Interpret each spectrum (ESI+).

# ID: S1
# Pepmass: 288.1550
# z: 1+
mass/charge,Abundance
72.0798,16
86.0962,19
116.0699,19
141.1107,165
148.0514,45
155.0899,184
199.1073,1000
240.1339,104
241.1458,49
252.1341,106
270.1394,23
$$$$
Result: Likely formula C12H21N3O5 ([M+H]+, ion C12H22N3O5+). Confidence 0.71. RT 493 s.

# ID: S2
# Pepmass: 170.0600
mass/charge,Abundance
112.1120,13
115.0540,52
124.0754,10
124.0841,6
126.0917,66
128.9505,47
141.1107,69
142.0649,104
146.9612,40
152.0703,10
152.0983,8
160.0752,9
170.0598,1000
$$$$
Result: Fragments: 142.0649 C10H8N+, 115.0540 C9H7+. Ion formula C11H8NO+; adduct and structure open. Possibly formed in the source. RT 495 s.

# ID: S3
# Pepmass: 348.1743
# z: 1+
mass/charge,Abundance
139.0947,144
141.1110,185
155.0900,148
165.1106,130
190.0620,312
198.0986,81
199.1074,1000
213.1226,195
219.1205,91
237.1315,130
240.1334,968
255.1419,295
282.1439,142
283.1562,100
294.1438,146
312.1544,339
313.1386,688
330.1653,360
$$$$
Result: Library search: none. Formula: undetermined. Losses from the precursor: H2O + NH3 to 313.1386, 2 H2O to 312.1544, 3 H2O to 294.1438. RT 495 s.

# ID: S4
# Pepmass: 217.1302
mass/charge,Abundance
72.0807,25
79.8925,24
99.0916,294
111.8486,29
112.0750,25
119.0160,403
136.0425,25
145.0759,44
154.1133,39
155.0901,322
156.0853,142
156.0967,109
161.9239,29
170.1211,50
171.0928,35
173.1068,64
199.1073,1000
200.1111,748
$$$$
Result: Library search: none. Formula: undetermined. Low-mass fragments fit 173.1068 C11H13N2+, 99.0916 C5H11N2+. RT 496 s.

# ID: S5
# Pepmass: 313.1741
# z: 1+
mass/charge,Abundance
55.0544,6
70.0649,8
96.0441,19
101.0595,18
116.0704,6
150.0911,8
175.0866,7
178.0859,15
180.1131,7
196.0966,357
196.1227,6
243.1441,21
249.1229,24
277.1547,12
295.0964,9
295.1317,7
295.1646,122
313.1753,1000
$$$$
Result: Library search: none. Formula candidates: C15H25N2O5+ (score 0.79, explains 71%). Top candidate: [M+H]+ of C15H24N2O5. If C15H25N2O5+: fragment formulas: 295.1646 C15H23N2O4+, 249.1229 C13H17N2O3+, 196.0966 C10H14NO3+, 178.0859 C10H12NO2+, 101.0595 C5H9O2+, 96.0441 C5H6NO+. Losses from the precursor: H2O to 295.1646. RT 496 s.

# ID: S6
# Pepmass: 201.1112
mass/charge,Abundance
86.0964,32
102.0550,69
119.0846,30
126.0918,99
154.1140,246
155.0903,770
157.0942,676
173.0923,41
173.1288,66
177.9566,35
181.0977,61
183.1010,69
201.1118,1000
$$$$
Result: Ion formula probably C10H17O4+. Possibly formed in the source. Much of the strong signal is not assigned to this ion. RT 497 s.

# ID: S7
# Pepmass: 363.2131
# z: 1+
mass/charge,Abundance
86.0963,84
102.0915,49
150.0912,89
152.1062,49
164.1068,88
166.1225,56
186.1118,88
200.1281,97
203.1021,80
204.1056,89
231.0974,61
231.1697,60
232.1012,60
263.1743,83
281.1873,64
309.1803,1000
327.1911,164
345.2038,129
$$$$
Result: Fragment formulas: 327.1911 C16H27N2O5+, 309.1803 C16H25N2O4+. Likely formula C16H30N2O7 ([M+H]+, ion C16H31N2O7+). Confidence 0.73. RT 498 s.

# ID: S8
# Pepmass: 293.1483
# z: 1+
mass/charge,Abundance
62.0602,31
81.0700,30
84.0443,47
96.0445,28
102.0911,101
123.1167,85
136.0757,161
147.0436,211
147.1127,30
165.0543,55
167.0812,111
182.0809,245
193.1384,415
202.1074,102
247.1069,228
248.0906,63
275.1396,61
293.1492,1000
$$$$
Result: Ion formula C15H21N2O4+; adduct and structure open. Class: Carboxylic acids and derivatives. A better scan would help confirm this. Confidence 0.92. RT 499 s.

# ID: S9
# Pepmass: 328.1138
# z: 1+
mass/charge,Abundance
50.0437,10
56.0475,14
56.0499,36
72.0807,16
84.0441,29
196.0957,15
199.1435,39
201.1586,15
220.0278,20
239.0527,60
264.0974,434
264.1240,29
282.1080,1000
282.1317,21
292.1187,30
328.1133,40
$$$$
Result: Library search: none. Formula candidates: C13H18N3O7+ (score 0.74, explains 65%). Top candidate: [M+H]+ of C13H17N3O7. If C13H18N3O7+: peaks explained: 282.1080 C12H16N3O5+, 264.0974 C12H14N3O4+. Losses from the precursor: CH2O2 to 282.1080, CH2O2 + H2O to 264.0974. RT 499 s.

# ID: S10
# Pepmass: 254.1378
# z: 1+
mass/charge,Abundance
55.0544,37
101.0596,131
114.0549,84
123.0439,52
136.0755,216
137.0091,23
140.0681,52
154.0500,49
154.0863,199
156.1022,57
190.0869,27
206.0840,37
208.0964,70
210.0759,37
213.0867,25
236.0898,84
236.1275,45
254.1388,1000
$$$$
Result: Ion formula probably C13H20NO4+. Confidence 0.65. RT 499 s.

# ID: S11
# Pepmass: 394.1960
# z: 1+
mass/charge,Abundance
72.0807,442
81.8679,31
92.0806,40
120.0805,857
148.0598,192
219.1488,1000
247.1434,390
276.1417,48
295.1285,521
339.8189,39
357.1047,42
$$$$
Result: Fragments: 295.1285 C14H19N2O5+, 219.1488 C13H19N2O+, 120.0805 C8H10N+, 72.0807 C4H10N+. Tentatively Val-Phe-Glu, CC(C)C(N)C(=O)NC(Cc1ccccc1)C(=O)NC(CCC(=O)O)C(=O)O or a related isomer (C19H27N3O6, [M+H]+). Class: Polypeptides. Confidence 0.67. RT 501 s.
Possible structures for C19H27N3O6 [M+H]+ (probability): Val-Phe-Glu, CC(C)C(N)C(=O)NC(Cc1ccccc1)C(=O)NC(CCC(=O)O)C(=O)O: 67%; Phe-Val-Glu, CC(C)C(NC(=O)C(N)Cc1ccccc1)C(=O)NC(CCC(=O)O)C(=O)O: 4%; none of these: 29%

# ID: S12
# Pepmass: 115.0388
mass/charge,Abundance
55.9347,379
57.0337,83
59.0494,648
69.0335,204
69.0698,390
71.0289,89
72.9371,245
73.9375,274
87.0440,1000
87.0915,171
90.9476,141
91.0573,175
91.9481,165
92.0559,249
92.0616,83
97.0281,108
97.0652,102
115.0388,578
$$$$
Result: Fragment formulas: 87.0440 C4H7O2+, 59.0494 C3H7O+. Likely formula C5H6O3 ([M+H]+, ion C5H7O3+). RT 503 s.

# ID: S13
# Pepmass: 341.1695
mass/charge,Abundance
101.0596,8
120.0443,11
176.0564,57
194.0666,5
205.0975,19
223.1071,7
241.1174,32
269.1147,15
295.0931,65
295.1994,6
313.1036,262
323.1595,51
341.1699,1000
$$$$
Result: Ion formula probably C16H25N2O6+. A better scan would help confirm this. RT 504 s.

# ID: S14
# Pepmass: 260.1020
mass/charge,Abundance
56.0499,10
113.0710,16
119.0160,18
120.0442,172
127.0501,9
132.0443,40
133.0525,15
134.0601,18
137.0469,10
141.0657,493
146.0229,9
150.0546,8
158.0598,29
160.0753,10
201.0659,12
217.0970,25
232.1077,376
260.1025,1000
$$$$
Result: Fragments: 232.1077 C12H14N3O2+, 141.0657 C6H9N2O2+, 120.0442 C7H6NO+. Ion formula probably C13H14N3O3+. Confidence 0.60. RT 507 s.

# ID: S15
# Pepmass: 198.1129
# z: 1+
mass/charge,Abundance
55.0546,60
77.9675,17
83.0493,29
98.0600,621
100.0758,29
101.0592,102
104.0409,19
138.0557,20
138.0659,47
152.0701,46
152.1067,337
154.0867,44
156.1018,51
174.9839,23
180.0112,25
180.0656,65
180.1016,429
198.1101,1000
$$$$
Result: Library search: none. Formula: undetermined. Losses from the precursor: H2O to 180.1016, CH2O2 to 152.1067. Low-mass fragments fit 156.1018 C8H14NO2+, 152.1067 C9H14NO+, 152.0701 C8H10NO2+, 138.0659 C6H8N3O+, 101.0592 C5H9O2+, 98.0600 C5H8NO+, 55.0546 C4H7+. RT 507 s.

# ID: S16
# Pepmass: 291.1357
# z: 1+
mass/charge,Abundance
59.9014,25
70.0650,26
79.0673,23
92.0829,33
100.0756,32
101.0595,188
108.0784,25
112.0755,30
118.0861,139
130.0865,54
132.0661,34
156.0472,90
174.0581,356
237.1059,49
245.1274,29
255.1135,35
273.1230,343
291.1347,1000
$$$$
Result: Ion formula probably C12H21N2O6+. The selected precursor is its M+2 isotope peak. RT 508 s.

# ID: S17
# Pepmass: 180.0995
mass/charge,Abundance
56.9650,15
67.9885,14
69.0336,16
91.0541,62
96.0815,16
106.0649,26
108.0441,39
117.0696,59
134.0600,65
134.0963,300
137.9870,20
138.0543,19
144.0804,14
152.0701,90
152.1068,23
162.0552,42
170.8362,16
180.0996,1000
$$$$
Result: Ion formula probably C8H15NNaO2+. Another ion of the same compound would help confirm this. RT 509 s.

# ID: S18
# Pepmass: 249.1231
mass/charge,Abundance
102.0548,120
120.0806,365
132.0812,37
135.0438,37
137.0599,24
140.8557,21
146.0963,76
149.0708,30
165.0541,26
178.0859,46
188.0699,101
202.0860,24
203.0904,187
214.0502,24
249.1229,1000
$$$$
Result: Assigned ions: 188.0699 C11H10NO2+, 120.0806 C8H10N+, 102.0548 C4H8NO2+. Likely formula C13H16N2O3 ([M+H]+, ion C13H17N2O3+). Confidence 0.86. RT 510 s.

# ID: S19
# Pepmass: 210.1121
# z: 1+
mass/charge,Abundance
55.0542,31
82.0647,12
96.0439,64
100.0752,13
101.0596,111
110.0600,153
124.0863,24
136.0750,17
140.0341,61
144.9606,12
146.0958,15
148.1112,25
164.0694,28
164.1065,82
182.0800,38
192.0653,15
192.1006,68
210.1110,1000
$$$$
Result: Fragment formulas: 164.1065 C10H14NO+, 110.0600 C6H8NO+, 101.0596 C5H9O2+, 96.0439 C5H6NO+. Likely formula C11H15NO3 ([M+H]+, ion C11H16NO3+). Confidence 0.87. RT 511 s.

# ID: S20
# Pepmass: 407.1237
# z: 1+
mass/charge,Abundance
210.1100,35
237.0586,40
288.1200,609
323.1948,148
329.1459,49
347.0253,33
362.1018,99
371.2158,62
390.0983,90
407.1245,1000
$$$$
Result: Ion formula probably C17H24N2NaO6S+. Another ion of the same compound would help confirm this. Confidence 0.69. RT 513 s.

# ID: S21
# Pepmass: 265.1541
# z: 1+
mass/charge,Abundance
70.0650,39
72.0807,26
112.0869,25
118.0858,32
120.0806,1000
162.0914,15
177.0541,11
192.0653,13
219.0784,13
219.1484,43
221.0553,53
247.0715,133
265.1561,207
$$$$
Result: Assigned ions: 219.1484 C13H19N2O+, 120.0806 C8H10N+. [M+H]+ of C14H20N2O3; probably Phenylalanylvaline, CC(C)C(NC(=O)C(N)Cc1ccccc1)C(=O)O or a near isomer. Class: Carboxylic acids and derivatives. Confidence 0.78. RT 514 s.
Possible structures for C14H20N2O3 [M+H]+ (probability): Phenylalanylvaline, CC(C)C(NC(=O)C(N)Cc1ccccc1)C(=O)O: 78%; none of these: 22%

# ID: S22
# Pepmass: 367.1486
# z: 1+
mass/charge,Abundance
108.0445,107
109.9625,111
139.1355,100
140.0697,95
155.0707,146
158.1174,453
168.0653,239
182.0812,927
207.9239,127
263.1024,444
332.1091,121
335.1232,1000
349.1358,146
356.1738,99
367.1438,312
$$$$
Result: Ion formula probably C17H23N2O7+. A better scan would help confirm this. Confidence 0.64. RT 514 s.
Possible structures for C17H22N2O7 [M+H]+ (probability): Tryptophan 2-C-mannoside, NC(Cc1c(C2OC(CO)C(O)C(O)C2O)[nH]c2ccccc12)C(=O)O: 22%; O=C(O)C1Cc2c([nH]c3ccccc23)C(C(O)C(O)C(O)C(O)CO)N1: 5%; none of these: 73%

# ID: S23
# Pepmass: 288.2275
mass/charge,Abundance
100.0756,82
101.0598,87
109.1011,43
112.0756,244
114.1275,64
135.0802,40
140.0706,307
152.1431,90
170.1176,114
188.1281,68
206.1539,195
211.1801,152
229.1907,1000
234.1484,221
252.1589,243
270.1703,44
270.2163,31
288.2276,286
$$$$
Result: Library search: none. Formula candidates: C14H30N3O3+ (score 0.88, explains 80%). Top candidate: [M+H]+ of C14H29N3O3. If C14H30N3O3+: fragments: 229.1907 C12H25N2O2+, 140.0706 C7H10NO2+. RT 516 s.

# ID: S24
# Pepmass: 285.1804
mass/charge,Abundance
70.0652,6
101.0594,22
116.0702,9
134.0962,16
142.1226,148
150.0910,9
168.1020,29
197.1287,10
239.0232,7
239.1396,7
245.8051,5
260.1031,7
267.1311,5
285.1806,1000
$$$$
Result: Peaks explained: 197.1287 C10H17N2O2+, 168.1020 C9H14NO2+, 142.1226 C8H16NO+, 134.0962 C9H12N+, 116.0702 C5H10NO2+, 101.0594 C5H9O2+. Likely formula C14H24N2O4 ([M+H]+, ion C14H25N2O4+). Confidence 0.70. RT 516 s.

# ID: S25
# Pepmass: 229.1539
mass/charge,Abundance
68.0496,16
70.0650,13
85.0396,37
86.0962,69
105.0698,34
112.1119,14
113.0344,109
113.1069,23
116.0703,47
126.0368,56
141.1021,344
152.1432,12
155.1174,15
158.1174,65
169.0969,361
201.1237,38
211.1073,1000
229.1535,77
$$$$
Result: Main product ions: 169.0969 C8H13N2O2+, 141.1021 C7H13N2O+, 113.0344 C4H5N2O2+, 86.0962 C5H12N+. Likely formula C11H20N2O3 ([M+H]+, ion C11H21N2O3+). Much of the strong signal is not assigned to this ion. RT 517 s.

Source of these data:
Organism: Homo sapiens
Run details: extract: lyophilized; treatment: vegan diet; method: LC-MS/MS positive, data-dependent MS2 setting IE2; material: stool
Data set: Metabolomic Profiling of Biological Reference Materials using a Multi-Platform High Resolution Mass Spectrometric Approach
Tags: Metabolomics, Biofluid
Accession: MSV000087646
